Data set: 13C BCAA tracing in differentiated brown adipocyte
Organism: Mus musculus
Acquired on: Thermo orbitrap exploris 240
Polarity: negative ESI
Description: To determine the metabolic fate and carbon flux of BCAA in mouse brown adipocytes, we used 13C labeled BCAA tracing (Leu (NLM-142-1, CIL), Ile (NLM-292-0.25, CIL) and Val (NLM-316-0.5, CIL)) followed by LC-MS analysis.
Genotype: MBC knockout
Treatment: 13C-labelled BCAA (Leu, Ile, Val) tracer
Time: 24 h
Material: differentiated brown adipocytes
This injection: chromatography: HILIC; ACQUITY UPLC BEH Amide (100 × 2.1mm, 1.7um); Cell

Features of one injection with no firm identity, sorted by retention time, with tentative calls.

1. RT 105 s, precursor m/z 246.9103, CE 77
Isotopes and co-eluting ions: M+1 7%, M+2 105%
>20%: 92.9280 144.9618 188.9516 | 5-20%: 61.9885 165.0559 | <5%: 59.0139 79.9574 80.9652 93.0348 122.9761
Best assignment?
Reads as inorganic or metal-containing ion.

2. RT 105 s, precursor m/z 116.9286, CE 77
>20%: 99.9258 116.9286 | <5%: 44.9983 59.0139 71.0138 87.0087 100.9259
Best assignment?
Formula: undetermined. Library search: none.

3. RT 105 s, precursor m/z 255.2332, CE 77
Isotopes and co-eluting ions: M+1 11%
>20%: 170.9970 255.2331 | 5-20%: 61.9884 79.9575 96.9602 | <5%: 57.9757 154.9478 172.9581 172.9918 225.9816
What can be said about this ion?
Composition C16H31O2-; not identified further.

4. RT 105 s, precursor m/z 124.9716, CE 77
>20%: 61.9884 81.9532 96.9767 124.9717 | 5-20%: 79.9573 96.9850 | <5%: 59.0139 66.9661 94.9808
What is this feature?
Reads as inorganic or metal-containing ion.

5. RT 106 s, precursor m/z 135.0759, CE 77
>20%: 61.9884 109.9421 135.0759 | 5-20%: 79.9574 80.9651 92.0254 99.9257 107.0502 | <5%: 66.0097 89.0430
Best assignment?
Formula: undetermined. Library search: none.

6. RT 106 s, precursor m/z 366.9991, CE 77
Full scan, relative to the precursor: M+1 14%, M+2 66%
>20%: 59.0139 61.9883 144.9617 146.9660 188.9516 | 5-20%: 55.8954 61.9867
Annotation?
Reads as inorganic or metal-containing ion.

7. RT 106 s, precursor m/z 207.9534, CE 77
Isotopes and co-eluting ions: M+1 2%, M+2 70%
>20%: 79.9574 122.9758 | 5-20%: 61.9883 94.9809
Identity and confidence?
Reads as inorganic or metal-containing ion.

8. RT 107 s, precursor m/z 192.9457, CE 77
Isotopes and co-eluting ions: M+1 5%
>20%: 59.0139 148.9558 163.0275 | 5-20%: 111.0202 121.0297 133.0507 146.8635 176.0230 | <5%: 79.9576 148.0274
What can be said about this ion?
Mass differences fit CO2 to 148.9558. Formula: undetermined. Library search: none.

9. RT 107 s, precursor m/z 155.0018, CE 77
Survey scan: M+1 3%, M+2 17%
>20%: 59.0139 [C2H3O2- (loss of CH4O3S)] | 5-20%: 111.0011 | <5%: 41.9986 73.0296 76.9701 85.0044
Which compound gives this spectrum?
Ion formula probably C3H7O5S-. A better scan would help confirm this.

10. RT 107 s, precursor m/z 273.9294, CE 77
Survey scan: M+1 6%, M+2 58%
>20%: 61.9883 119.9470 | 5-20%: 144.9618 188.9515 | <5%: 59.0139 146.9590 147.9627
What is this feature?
Reads as inorganic or metal-containing ion.

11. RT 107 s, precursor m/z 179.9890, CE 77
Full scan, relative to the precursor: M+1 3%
>20%: 68.9958 [CF3-] 179.9890 [precursor] | <5%: 41.9985 [CNO-] 45.9935 61.9883 79.9575 80.9652 120.0569 151.0275 152.0025
Which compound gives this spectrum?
Ion formula probably C3F6NO-. A better scan would help confirm this.

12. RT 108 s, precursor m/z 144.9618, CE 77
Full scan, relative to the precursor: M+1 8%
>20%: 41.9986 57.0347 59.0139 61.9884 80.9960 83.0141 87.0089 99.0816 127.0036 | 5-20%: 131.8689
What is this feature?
Composition C6H3Cl2-; not identified further. May be an in-source fragment. Some main peaks are unassigned, so the spectrum may be mixed.

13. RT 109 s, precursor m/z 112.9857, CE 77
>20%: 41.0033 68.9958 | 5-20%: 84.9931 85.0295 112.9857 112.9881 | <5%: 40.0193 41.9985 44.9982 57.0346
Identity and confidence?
Mass differences fit CO2 to 68.9958. Small ions: 41.0033 C2HO-. Formula: undetermined. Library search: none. The spectrum may be mixed.

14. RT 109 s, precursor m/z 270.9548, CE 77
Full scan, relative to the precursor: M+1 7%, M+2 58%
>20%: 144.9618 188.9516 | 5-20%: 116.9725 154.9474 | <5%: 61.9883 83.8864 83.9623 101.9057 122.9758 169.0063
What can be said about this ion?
Reads as inorganic or metal-containing ion.

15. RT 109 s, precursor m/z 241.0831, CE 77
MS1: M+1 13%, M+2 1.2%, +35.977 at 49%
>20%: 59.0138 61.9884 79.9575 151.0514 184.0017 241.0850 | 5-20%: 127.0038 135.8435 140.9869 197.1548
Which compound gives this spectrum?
Small ions: 127.0038 C5H3O4-, 59.0138 C2H3O2-. Formula: undetermined. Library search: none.

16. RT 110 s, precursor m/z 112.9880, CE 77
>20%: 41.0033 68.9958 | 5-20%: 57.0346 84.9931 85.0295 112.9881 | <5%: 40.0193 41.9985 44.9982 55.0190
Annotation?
Likely formula C4H2O4 ([M-H]-, ion C4HO4-). The spectrum may be mixed.

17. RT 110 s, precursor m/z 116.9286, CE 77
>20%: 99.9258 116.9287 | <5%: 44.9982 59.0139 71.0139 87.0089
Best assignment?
Formula: undetermined. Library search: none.

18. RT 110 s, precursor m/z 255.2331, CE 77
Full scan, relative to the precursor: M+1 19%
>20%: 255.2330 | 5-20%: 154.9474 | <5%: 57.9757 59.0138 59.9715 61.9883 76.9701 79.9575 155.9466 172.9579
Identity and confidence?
Composition C16H31O2-; not identified further. A better scan would help confirm this.

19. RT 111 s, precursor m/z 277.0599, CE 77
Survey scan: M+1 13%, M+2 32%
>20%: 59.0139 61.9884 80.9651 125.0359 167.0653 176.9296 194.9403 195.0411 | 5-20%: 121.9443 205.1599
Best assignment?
Composition C10H14ClN2O5-; not identified further. Another ion of the same compound would help confirm this. Some main peaks are unassigned, so the spectrum may be mixed.

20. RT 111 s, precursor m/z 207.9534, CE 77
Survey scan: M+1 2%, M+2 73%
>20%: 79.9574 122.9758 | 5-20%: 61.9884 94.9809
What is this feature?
Reads as inorganic or metal-containing ion.

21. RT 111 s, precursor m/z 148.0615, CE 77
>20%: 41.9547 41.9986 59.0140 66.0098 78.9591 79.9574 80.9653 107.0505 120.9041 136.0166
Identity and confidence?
Ion formula probably C5H10NO4-. Some main peaks are unassigned, so the spectrum may be mixed. The spectrum may be mixed.

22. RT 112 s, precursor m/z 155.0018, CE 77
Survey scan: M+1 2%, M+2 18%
>20%: 59.0139 [C2H3O2- (loss of CH4O3S)] | 5-20%: 111.0008 | <5%: 76.9701 85.0045
Identity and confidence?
Ion formula probably C3H7O5S-. A better scan would help confirm this.

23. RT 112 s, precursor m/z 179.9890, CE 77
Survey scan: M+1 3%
>20%: 68.9958 [CF3-] 179.9891 [precursor] | <5%: 41.9986 [CNO-] 45.9935 61.9884 65.9987 79.9575 80.9653 120.0572 152.0022
What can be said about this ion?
Ion formula probably C3F6NO-. A better scan would help confirm this.

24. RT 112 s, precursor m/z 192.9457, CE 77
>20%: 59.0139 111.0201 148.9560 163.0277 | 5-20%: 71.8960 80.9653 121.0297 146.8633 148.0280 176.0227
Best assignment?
Mass differences fit CO2 to 148.9560. Formula: undetermined. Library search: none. The spectrum may be mixed.

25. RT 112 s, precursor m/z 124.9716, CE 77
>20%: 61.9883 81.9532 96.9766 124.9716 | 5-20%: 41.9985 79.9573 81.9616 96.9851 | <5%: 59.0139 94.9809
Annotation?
Reads as inorganic or metal-containing ion.

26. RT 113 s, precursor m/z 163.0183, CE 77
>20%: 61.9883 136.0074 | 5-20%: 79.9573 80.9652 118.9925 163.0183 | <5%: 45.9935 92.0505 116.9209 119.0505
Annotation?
Mass differences fit HCN to 136.0074. Formula: undetermined. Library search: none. The spectrum may be mixed.

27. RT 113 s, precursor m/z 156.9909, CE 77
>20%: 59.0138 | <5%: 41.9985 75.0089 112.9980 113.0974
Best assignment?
Mass differences fit H3PO4 to 59.0138. Small ions: 59.0138 C2H3O2-. Formula: undetermined. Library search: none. The spectrum may be mixed.

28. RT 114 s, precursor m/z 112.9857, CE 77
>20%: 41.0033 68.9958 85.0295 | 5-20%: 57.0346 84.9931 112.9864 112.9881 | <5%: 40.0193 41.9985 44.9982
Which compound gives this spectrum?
Mass differences fit CO2 to 68.9958. Small ions: 41.0033 C2HO-. Formula: undetermined. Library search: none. The spectrum may be mixed.

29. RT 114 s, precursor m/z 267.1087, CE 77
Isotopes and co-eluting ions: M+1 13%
>20%: 59.0139 [C2H3O2-] 91.0401 [C3H7O3-] | 5-20%: 61.9884 89.0244 [C3H5O3-] | <5%: 50.0001 122.9758 135.9453 162.0242
Which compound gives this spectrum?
Ion formula probably C10H19O8-.

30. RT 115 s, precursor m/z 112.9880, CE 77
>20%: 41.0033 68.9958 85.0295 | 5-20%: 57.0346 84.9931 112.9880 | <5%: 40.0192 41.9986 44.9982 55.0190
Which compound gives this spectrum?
Likely formula C4H2O4 ([M-H]-, ion C4HO4-). The spectrum may be mixed.

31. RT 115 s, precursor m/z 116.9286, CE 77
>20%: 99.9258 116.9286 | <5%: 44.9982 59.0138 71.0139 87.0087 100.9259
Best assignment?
Formula: undetermined. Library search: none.

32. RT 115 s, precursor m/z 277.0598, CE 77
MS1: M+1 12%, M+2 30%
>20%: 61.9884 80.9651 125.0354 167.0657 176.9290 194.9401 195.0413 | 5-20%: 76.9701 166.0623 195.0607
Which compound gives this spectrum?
Composition C10H14ClN2O5-; not identified further. Another ion of the same compound would help confirm this. Some main peaks are unassigned, so the spectrum may be mixed.

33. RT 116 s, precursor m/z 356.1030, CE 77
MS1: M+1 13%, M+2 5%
>20%: 134.0473 [C5H4N5- deprotonated adenine] | 5-20%: 59.0138 [C2H3O2-] 61.9884 | <5%: 107.0364 296.0826
Annotation?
[M+CH3COO]- of C11H15N5O3S, probably 5'-methylthioadenosine, CSCC1OC(n2cnc3c(N)ncnc32)C(O)C1O.
Possible structures for C11H15N5O3S [M+CH3COO]- (probability): 5'-methylthioadenosine, CSCC1OC(n2cnc3c(N)ncnc32)C(O)C1O (0.81); other (0.19)

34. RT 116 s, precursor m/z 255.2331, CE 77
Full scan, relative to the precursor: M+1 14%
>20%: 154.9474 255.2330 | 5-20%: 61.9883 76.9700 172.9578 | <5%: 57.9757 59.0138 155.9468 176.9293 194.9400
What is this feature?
Composition C16H31O2-; not identified further.
